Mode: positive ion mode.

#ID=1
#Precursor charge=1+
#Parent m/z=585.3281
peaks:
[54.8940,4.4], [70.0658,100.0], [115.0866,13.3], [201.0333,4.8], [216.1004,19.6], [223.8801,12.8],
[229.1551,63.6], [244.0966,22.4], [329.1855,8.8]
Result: Small ions: 115.0866 C5H11N2O+, 70.0658 C4H8N+. Tentative formulas, best first: C31H45N4O7+ (score 0.14, explains 86%). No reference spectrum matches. Elutes at 4.9 min.

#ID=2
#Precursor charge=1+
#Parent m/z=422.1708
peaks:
[66.0790,2.8], [130.9552,3.1], [136.0377,3.0], [206.0836,4.6], [218.9509,13.8], [218.9772,6.2],
[263.0497,4.4], [263.0815,100.0] [C16H11N2O2+], [281.0915,44.6] [C16H13N2O3+], [309.0868,60.0] [C17H13N2O4+], [376.1648,6.6], [422.1700,13.7] [precursor]
Result: Ion C23H24N3O5+, likely [M+H]+ of C23H23N3O5; structure open. (p = 0.87). Elutes at 4.9 min.
Possible structures for C23H23N3O5 [M+H]+ (probability): CC(C)CC(NC(=O)c1cc2c([nH]c3ccccc32)c(-c2ccc(CO)o2)n1)C(=O)O (in silico) (11%); CCC(C)C(NC(=O)c1cc2c([nH]c3ccccc32)c(-c2ccc(CO)o2)n1)C(=O)O (in silico) (8%); not listed (81%)

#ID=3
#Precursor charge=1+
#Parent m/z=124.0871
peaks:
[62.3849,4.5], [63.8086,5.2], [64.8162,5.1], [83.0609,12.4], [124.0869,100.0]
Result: Composition C6H10N3+; not identified further. A better scan would help confirm this. Elutes at 4.9 min.

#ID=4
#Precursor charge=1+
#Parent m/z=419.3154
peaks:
[57.0705,50.1] [C4H9+], [71.0862,100.0] [C5H11+], [85.1017,48.1] [C6H13+], [148.1699,4.6], [149.0232,87.8] [C8H5O3+], [218.8017,3.6],
[218.8309,21.3], [218.8584,4.0], [218.9142,4.6], [261.2800,3.6], [316.9059,4.3]
Result: Ion C26H43O4+, likely [M+H]+ of C26H42O4; structure open. Class: Benzene and substituted derivatives. (p = 0.96). Elutes at 4.9 min.
Possible structures for C26H42O4 [M+H]+ (probability): Diisononyl phthalate, CC(C)CCCCCCOC(=O)c1ccccc1C(=O)OCCCCCCC(C)C (30%); Bis(3,5,5-trimethylhexyl) phthalate, CC(CCOC(=O)c1ccccc1C(=O)OCCC(C)CC(C)(C)C)CC(C)(C)C (5%); bis(2,4-dimethylheptyl) benzene-1,2-dicarboxylate, CCCC(C)CC(C)COC(=O)c1ccccc1C(=O)OCC(C)CC(C)CCC (3%); not listed (62%)

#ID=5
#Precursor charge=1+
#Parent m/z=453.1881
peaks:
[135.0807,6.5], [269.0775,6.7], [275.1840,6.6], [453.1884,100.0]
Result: Tentative composition C24H30NaO7+. This ion alone may not settle the call. Elutes at 5.0 min.

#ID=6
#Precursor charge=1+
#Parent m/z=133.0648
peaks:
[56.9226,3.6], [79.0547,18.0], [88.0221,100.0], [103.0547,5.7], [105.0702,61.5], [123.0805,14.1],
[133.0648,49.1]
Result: Composition C9H9O+; not identified further. Elutes at 5.0 min.

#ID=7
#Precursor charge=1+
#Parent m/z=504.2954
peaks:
[57.0706,12.0] [C4H9+], [71.9267,5.6], [74.0970,100.0] [C4H12N+], [88.9593,4.7], [133.0647,9.3] [C9H9O+], [349.0757,6.7],
[381.0473,6.1]
Result: Tentative composition C28H42NO7+. A better scan would help confirm this. (p = 0.70). Elutes at 5.1 min.

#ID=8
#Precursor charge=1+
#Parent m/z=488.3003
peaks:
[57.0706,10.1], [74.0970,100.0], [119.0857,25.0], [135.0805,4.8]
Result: Tentative formulas, best first: C28H42NO6+ (score 0.77, explains 85%). Assuming C28H42NO6+: peaks explained: 135.0805 C9H11O+, 119.0857 C9H11+, 74.0970 C4H12N+, 57.0706 C4H9+. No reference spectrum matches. Elutes at 5.1 min.

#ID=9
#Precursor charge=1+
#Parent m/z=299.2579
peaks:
[55.0185,8.5] [C3H3O+], [55.0550,16.1] [C4H7+], [57.0342,47.0] [C3H5O+], [57.0706,100.0] [C4H9+], [67.0548,14.3] [C5H7+], [69.0342,18.7] [C4H5O+],
[69.0706,33.1] [C5H9+], [71.0862,72.7] [C5H11+], [81.0704,34.7] [C6H9+], [82.9243,4.1], [83.0496,6.1] [C5H7O+], [83.0862,24.5] [C6H11+],
[85.0290,6.1] [C4H5O2+], [85.0650,4.7] [C5H9O+], [85.1017,44.0] [C6H13+], [95.0860,39.9] [C7H11+], [97.1016,13.5] [C7H13+], [107.0858,16.1] [C8H11+],
[109.1015,22.7] [C8H13+], [111.0444,6.0] [C6H7O2+], [111.1171,8.5] [C8H15+], [123.1173,8.0] [C9H15+], [129.0547,9.9] [C6H9O3+], [135.0807,19.7] [C9H11O+],
[299.2582,66.1] [precursor]
Result: Likely the lipid MG 15:0 (C18H36O4, [M+H-H2O]+). (p = 0.80). Elutes at 5.2 min.

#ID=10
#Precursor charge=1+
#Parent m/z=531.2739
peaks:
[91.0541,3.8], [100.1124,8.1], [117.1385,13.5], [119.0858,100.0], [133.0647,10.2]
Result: Small ions: 119.0858 C9H11+, 117.1385 C6H17N2+, 100.1124 C6H14N+. Tentative formulas, best first: C25H43N2O8S+ (score 0.08, explains 100%). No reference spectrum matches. Elutes at 5.2 min.

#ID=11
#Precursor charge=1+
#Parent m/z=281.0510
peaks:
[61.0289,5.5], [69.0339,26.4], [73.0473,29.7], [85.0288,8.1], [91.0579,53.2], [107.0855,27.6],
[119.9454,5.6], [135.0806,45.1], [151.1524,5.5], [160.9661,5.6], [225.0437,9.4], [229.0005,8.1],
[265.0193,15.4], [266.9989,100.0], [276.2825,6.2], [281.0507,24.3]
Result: Likely siloxane background ion. (p = 0.95). Elutes at 5.2 min.

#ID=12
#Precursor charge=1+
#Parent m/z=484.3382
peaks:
[70.0657,37.4] [C4H8N+], [84.0446,17.4] [C4H6NO+], [87.0920,4.1] [C4H11N2+], [102.0554,41.6] [C4H8NO2+], [115.0868,100.0] [C5H11N2O+], [173.8307,5.2],
[175.2017,4.6], [195.0179,4.7], [240.2315,10.1]
Result: Tentative composition C25H46N3O6+. (p = 0.78). Elutes at 5.2 min.

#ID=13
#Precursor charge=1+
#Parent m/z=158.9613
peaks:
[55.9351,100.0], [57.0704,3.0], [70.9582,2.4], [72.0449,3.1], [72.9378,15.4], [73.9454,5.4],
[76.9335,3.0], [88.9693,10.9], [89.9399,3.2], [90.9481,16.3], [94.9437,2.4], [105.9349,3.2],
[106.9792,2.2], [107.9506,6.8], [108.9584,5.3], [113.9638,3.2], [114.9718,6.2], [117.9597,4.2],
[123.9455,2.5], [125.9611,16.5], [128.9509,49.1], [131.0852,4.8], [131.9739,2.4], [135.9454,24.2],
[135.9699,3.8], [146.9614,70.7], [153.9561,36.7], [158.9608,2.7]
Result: Likely inorganic or metal-containing ion. (p = 0.80). Elutes at 5.3 min.

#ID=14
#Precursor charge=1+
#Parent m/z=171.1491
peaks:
[55.0549,11.0] [C4H7+], [72.0450,85.0] [C3H6NO+ (loss of C6H13N)], [83.0859,22.7] [C6H11+ (loss of C3H8N2O)], [89.0714,100.0] [C3H9N2O+ (loss of C6H10)], [100.1124,16.6] [C6H14N+ (loss of C3H5NO)], [148.9776,2.6],
[171.1492,86.8] [precursor]
Result: Ion C9H19N2O+, likely [M+H]+ of C9H18N2O; structure open. (p = 0.90). Elutes at 5.4 min.
Possible structures for C9H18N2O [M+H]+ (probability): 3-Cyclohexyl-1,1-dimethylurea, CN(C)C(=O)NC1CCCCC1 (28%); not listed (72%)

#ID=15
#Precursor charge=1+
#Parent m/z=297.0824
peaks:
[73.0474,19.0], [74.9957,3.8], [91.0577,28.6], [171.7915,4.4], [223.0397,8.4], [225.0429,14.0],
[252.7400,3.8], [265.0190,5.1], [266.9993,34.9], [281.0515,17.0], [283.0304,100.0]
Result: Reads as iron adduct ion (FeC10H25O4S+). (p = 0.68). Elutes at 5.4 min.

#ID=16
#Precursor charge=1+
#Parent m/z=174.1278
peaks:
[88.0220,2.4], [118.0649,5.5] [C8H8N+ (loss of C4H8)], [132.0809,28.5] [C9H10N+ (loss of C3H6)], [144.0804,5.0] [C10H10N+ (loss of C2H6)], [145.0886,5.9] [C10H11N+•], [151.9399,3.0],
[158.0961,4.0] [C11H12N+ (loss of CH4)], [159.1039,10.8] [C11H13N+•], [169.0346,4.4], [174.1277,100.0] [precursor]
Result: [M+H]+ of C12H15N; best candidate, uncertain: 2,2,4-Trimethyl-1,2-dihydroquinoline, CC1=CC(C)(C)Nc2ccccc21. Class: Quinolines and derivatives. (p = 0.66). Elutes at 5.4 min.
Possible structures for C12H15N [M+H]+ (probability): 2,2,4-Trimethyl-1,2-dihydroquinoline, CC1=CC(C)(C)Nc2ccccc21 (66%); not listed (34%)

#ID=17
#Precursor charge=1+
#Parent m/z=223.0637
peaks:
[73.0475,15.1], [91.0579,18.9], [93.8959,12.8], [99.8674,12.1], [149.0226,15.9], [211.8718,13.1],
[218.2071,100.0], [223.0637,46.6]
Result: Likely metal adduct ion. A better scan would help confirm this. (p = 0.82). Elutes at 5.5 min.

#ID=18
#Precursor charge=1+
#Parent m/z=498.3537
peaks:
[70.0658,28.6] [C4H8N+], [84.0449,21.5] [C4H6NO+], [97.0765,2.4], [102.0553,40.0] [C4H8NO2+], [115.0868,100.0] [C5H11N2O+], [226.1193,2.4],
[254.2475,8.7] [C16H32NO+], [356.2812,2.2]
Result: Tentative composition C26H48N3O6+. (p = 0.82). Elutes at 5.5 min.

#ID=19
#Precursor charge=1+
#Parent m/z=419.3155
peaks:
[57.0706,56.8] [C4H9+], [71.0861,100.0] [C5H11+], [85.1018,58.1] [C6H13+], [120.0432,3.9], [149.0233,81.7] [C8H5O3+], [167.0332,4.7] [C8H7O4+],
[218.0638,8.9], [218.0844,15.4], [218.1045,8.8], [218.8153,12.7], [218.8513,7.0], [218.8856,3.8],
[260.2650,4.5], [303.3375,4.4]
Result: Ion C26H43O4+, likely [M+H]+ of C26H42O4; structure open. Class: Benzene and substituted derivatives. (p = 0.96). Elutes at 5.5 min.
Possible structures for C26H42O4 [M+H]+ (probability): Diisononyl phthalate, CC(C)CCCCCCOC(=O)c1ccccc1C(=O)OCCCCCCC(C)C (30%); Bis(3,5,5-trimethylhexyl) phthalate, CC(CCOC(=O)c1ccccc1C(=O)OCCC(C)CC(C)(C)C)CC(C)(C)C (5%); bis(2,4-dimethylheptyl) benzene-1,2-dicarboxylate, CCCC(C)CC(C)COC(=O)c1ccccc1C(=O)OCC(C)CC(C)CCC (3%); not listed (62%)

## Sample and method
Listed for the study as a whole: Botrytis cinerea, Bacillus subtilis
Acquired on: Q Exactive HF
Preparation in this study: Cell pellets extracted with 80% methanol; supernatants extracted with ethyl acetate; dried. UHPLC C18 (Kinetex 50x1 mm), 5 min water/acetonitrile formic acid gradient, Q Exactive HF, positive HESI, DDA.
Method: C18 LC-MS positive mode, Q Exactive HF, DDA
Project: Botrytis-Bacillus - Interaction
Keywords: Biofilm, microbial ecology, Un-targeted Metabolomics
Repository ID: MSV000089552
